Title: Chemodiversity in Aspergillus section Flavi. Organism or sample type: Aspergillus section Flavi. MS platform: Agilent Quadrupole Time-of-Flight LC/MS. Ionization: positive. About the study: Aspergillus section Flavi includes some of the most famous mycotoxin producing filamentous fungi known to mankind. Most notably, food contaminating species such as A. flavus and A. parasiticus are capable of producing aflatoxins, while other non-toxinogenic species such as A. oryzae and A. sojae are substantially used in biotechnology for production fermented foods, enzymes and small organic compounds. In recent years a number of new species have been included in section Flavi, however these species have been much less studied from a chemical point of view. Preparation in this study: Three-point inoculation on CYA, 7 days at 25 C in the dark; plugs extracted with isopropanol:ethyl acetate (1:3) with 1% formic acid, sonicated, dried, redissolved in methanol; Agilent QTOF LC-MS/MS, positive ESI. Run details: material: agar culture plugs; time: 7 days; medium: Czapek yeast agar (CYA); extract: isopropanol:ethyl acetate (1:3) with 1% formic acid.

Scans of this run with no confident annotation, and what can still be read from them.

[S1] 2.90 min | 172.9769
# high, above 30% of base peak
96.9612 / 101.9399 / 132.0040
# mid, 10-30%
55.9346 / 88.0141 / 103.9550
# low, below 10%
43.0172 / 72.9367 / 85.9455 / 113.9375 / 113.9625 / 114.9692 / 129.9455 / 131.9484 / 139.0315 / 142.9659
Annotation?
Reads as inorganic or metal-containing ion. Confidence 0.80.

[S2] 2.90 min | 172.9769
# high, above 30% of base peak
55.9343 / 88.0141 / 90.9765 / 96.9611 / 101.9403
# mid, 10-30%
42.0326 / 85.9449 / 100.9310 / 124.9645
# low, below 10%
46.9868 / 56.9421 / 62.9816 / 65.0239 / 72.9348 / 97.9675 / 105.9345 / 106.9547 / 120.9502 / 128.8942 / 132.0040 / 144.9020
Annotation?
Reads as inorganic or metal-containing ion. Confidence 0.80.

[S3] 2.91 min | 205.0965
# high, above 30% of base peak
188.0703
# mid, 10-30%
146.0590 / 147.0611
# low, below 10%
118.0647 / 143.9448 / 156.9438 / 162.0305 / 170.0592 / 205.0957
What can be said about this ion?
Likely Tryptophan, NC(Cc1c[nH]c2ccccc12)C(=O)O (C11H12N2O2, [M+H]+). Confidence 0.80.
Peak assignments: 205.0957 C11H13N2O2+ precursor; 188.0703 C11H10NO2+ loss of NH3; 170.0592 C11H8NO+ loss of H2O + NH3; 146.0590 C9H8NO+ loss of C2H5NO; 118.0647 C8H8N+ loss of C3H5NO2
Possible structures for C11H12N2O2 [M+H]+ (probability): Tryptophan, NC(Cc1c[nH]c2ccccc12)C(=O)O (80%); none of these (20%)

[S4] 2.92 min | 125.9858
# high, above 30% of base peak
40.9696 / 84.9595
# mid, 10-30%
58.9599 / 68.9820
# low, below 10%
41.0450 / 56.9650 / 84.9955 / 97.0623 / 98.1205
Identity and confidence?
Reads as inorganic or metal-containing ion. Confidence 0.80.

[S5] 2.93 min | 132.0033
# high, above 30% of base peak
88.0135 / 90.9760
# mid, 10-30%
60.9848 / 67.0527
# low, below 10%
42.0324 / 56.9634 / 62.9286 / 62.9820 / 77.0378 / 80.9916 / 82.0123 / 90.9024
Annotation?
Likely salt cluster ion: C3H4NO2Na2+. A better scan would help confirm this. Confidence 0.95.

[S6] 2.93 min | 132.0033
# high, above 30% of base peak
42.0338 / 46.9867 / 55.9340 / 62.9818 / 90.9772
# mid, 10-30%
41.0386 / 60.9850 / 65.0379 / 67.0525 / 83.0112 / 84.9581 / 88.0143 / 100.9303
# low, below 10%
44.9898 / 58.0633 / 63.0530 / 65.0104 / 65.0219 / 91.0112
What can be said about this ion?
Reads as inorganic or metal-containing ion. Confidence 0.80.

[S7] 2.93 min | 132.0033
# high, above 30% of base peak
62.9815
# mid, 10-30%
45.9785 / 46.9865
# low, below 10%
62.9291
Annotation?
Reads as inorganic or metal-containing ion. Confidence 0.80.

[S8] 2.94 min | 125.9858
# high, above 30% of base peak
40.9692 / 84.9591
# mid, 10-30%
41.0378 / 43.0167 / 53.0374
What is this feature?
Reads as inorganic or metal-containing ion. Confidence 0.80.

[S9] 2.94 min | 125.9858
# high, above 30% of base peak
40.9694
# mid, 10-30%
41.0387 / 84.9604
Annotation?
Reads as inorganic or metal-containing ion. Confidence 0.65.

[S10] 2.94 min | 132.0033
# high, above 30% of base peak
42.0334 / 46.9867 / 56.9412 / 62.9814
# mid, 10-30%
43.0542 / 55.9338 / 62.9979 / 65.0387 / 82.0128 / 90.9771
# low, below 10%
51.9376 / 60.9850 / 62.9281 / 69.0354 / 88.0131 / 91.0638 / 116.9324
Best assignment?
Reads as inorganic or metal-containing ion. Confidence 0.80.

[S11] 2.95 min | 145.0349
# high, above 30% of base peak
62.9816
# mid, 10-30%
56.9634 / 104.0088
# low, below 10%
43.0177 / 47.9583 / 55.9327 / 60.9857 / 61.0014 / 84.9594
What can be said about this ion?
Reads as inorganic or metal-containing ion. A better scan would help confirm this. Confidence 0.78.

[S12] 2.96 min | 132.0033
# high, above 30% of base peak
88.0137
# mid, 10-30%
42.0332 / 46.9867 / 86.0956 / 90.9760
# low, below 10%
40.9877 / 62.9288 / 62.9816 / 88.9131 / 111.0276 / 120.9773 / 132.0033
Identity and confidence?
Likely salt cluster ion: C3H4NO2Na2+. A better scan would help confirm this. Confidence 0.95.

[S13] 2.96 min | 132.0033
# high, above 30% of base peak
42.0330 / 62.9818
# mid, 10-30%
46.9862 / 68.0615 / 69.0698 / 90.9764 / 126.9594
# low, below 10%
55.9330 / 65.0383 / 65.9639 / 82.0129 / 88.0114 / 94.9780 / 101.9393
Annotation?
Reads as inorganic or metal-containing ion. Confidence 0.80.

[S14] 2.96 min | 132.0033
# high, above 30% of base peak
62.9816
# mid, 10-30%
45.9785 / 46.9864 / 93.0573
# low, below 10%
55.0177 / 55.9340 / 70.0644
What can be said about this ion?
Reads as inorganic or metal-containing ion. Confidence 0.80.

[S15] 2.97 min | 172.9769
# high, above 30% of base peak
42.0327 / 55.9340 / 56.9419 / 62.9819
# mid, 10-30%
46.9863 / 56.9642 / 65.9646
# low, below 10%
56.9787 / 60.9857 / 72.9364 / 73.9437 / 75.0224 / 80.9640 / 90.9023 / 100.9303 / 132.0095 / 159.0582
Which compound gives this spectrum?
Reads as inorganic or metal-containing ion. Confidence 0.80.

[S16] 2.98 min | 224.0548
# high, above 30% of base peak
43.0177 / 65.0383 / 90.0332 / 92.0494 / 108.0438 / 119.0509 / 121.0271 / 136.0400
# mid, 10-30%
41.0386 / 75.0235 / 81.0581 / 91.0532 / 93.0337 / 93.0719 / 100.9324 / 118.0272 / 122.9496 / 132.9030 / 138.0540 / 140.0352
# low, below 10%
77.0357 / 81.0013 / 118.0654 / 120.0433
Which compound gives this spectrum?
Ion formula probably C10H10NO5+. Confidence 0.84.
Peak assignments: 138.0540 C7H8NO2+ loss of C3H2O3; 136.0400 C7H6NO2+ loss of C3H4O3; 121.0271 C7H5O2+; 120.0433 C7H6NO+; 118.0654 C8H8N+; 108.0438 C6H6NO+; 93.0337 C6H5O+; 92.0494 C6H6N+; 91.0532 C7H7+; 90.0332 C6H4N+; 65.0383 C5H5+; 43.0177 C2H3O+; 41.0386 C3H5+
Possible structures for C10H9NO5 [M+H]+ (probability): 2-(2-carboxyacetamido)benzoic acid, O=C(O)CC(=O)Nc1ccccc1C(=O)O (25%); 5-acetamidobenzene-1,3-dicarboxylic acid, CC(=O)Nc1cc(C(=O)O)cc(C(=O)O)c1 (16%); none of these (59%)

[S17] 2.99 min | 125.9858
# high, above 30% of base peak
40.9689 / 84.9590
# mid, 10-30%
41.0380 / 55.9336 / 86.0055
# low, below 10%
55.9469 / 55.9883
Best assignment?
Reads as inorganic or metal-containing ion. Confidence 0.80.

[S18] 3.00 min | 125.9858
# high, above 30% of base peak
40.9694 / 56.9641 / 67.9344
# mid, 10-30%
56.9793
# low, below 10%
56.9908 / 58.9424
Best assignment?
Reads as inorganic or metal-containing ion. Confidence 0.80.

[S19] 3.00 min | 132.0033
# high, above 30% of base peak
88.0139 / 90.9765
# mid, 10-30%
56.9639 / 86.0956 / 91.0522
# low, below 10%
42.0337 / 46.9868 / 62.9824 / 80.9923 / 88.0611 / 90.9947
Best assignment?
Likely salt cluster ion: C3H4NO2Na2+. A better scan would help confirm this. Confidence 0.95.
